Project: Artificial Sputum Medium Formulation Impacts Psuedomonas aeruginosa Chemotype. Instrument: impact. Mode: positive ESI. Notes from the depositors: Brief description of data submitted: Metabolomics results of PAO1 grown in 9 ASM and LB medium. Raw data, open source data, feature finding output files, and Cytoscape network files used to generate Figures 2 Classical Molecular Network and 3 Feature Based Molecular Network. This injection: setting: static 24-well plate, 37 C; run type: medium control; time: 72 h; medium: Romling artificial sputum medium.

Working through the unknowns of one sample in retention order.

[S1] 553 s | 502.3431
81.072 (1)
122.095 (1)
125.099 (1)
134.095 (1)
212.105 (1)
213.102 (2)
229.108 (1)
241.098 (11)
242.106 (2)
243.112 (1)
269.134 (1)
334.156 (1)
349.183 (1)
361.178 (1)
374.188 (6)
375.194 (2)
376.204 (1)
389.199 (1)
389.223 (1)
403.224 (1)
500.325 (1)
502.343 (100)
Ranked ion formulas (unconfirmed): C32H44N3O2+ (62% of fragment height). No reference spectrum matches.

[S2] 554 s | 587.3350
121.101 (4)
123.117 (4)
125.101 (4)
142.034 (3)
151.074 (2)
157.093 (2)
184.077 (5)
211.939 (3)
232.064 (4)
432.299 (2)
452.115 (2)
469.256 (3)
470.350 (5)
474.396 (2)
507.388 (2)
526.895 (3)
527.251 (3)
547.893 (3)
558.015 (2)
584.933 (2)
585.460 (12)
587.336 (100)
Small ions: 123.117 C9H15+, 121.101 C9H13+. Formula: undetermined. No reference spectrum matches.

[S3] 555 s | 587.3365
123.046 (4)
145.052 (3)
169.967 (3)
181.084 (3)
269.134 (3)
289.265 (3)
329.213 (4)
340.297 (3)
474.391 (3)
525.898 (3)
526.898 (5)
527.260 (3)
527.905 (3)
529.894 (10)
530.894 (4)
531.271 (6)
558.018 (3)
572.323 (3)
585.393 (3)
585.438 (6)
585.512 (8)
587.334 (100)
Formula: undetermined. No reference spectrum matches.

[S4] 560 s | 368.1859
79.056 (2)
95.087 (3)
109.102 (2)
133.103 (2)
145.101 (7) C11H13+
146.104 (2)
147.116 (2)
149.134 (2)
157.104 (3)
159.118 (4) C12H15+
161.133 (2)
173.134 (3)
228.068 (3)
239.036 (3)
251.083 (2)
252.084 (3)
256.061 (73) C14H10NO4+ (loss of C8H16)
257.065 (9)
269.070 (5)
270.075 (3)
282.077 (5) C16H12NO4+ (loss of C6H14)
368.185 (100) precursor
Likely formula C22H25NO4 ([M+H]+, ion C22H26NO4+). A better scan would help confirm this.
Possible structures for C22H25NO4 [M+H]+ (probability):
1,4-dihydroxy-2-(octylamino)anthracene-9,10-dione, CCCCCCCCNc1cc(O)c2c(c1O)C(=O)c1ccccc1C2=O: 33%
1-amino-4-hydroxy-2-octoxyanthracene-9,10-dione, CCCCCCCCOc1cc(O)c2c(c1N)C(=O)c1ccccc1C2=O: 9%
something else: 58%

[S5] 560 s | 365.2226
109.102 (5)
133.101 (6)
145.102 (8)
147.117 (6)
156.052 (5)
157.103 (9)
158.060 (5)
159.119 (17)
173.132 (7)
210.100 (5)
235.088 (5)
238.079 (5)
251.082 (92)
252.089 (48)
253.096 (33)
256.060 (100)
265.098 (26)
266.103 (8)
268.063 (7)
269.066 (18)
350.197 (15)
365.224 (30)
Likely formula C23H28N2O2 ([M+H]+, ion C23H29N2O2+).

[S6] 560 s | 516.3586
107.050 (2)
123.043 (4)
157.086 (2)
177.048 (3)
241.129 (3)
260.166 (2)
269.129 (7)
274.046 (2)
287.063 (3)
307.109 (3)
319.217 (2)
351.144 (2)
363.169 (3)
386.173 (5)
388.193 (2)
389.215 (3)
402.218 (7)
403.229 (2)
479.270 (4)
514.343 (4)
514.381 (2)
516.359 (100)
Small ions: 157.086 C8H13O3+, 107.050 C7H7O+. Formula: undetermined. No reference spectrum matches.

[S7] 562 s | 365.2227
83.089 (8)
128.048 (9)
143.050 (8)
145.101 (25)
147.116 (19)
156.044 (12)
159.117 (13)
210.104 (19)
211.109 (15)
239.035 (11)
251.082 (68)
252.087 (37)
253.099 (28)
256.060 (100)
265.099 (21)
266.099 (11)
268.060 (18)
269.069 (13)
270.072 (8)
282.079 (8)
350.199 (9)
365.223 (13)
Likely formula C23H28N2O2 ([M+H]+, ion C23H29N2O2+).

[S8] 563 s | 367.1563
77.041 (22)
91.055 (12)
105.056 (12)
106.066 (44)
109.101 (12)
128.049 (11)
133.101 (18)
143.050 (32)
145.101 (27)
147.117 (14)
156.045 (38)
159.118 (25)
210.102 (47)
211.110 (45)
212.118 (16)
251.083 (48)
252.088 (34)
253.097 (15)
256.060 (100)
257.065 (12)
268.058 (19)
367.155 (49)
Small ions: 159.118 C12H15+, 147.117 C11H15+, 145.101 C11H13+, 133.101 C10H13+, 106.066 C7H8N+, 91.055 C7H7+. Formula: undetermined. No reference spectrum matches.

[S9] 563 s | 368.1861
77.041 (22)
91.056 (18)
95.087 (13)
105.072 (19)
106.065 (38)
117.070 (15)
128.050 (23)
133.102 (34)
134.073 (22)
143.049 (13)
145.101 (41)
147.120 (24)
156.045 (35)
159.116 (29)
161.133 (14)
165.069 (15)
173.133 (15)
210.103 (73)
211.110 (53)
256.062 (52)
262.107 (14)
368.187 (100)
Ion formula C22H26NO4+; adduct and structure open. A better scan would help confirm this.

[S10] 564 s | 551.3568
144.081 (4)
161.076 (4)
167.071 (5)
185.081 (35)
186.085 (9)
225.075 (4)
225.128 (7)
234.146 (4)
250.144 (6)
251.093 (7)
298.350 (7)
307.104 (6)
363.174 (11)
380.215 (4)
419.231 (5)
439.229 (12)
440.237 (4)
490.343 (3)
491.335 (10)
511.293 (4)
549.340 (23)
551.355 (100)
Tentative composition C29H52NaO8+. A better scan would help confirm this.

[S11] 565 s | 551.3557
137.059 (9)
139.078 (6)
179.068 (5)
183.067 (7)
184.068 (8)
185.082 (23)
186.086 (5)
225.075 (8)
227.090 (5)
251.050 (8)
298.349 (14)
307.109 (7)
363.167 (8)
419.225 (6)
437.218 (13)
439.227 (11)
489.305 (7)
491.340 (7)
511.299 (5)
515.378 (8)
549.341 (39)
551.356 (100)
Tentative composition C29H52NaO8+. A better scan would help confirm this.

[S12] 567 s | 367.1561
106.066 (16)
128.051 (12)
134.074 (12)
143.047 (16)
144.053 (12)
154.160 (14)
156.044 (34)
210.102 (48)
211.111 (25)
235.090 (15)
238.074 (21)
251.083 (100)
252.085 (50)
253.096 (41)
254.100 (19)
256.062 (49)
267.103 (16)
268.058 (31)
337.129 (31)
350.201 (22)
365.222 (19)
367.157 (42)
Small ions: 154.160 C10H20N+, 128.051 C9H6N+, 106.066 C7H8N+. Formula: undetermined. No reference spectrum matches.

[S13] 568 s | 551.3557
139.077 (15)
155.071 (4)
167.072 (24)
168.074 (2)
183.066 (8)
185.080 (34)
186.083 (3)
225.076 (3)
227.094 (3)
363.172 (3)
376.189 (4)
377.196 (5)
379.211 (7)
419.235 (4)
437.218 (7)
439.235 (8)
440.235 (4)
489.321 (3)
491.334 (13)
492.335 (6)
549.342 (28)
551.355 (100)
Tentative composition C29H52NaO8+. A better scan would help confirm this.

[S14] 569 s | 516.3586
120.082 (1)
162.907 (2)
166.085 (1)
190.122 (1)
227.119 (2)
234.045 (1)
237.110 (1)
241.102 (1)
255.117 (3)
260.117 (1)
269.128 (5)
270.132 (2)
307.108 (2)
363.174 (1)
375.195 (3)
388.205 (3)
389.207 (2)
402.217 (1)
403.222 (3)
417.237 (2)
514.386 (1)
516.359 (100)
Small ions: 120.082 C8H10N+. Commonly read as 120.082 (phenylalanine immonium), though other structures fit. Formula: undetermined. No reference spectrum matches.

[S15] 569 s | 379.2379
209.060 (2)
223.086 (2)
225.078 (1)
226.082 (1)
235.091 (2)
236.072 (1)
238.072 (3)
239.082 (2)
250.086 (1)
251.082 (100) C15H11N2O2+ (loss of C9H20)
252.085 (15)
253.093 (2)
261.080 (2)
264.092 (1)
292.136 (1)
308.152 (41) C19H20N2O2+•
309.158 (13)
310.163 (1)
321.160 (15) C20H21N2O2+ (loss of C4H10)
322.162 (2)
361.227 (2)
379.238 (13) precursor
[M+H]+ of C24H30N2O2; best candidate, uncertain: 1,4-bis(pentylamino)anthracene-9,10-dione, CCCCCNc1ccc(NCCCCC)c2c1C(=O)c1ccccc1C2=O. Class: Anthracenes.
Possible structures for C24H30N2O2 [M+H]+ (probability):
1,4-bis(pentylamino)anthracene-9,10-dione, CCCCCNc1ccc(NCCCCC)c2c1C(=O)c1ccccc1C2=O: 51%
1,4-bis(3-methylbutylamino)anthracene-9,10-dione, CC(C)CCNc1ccc(NCCC(C)C)c2c1C(=O)c1ccccc1C2=O: 10%
something else: 39%
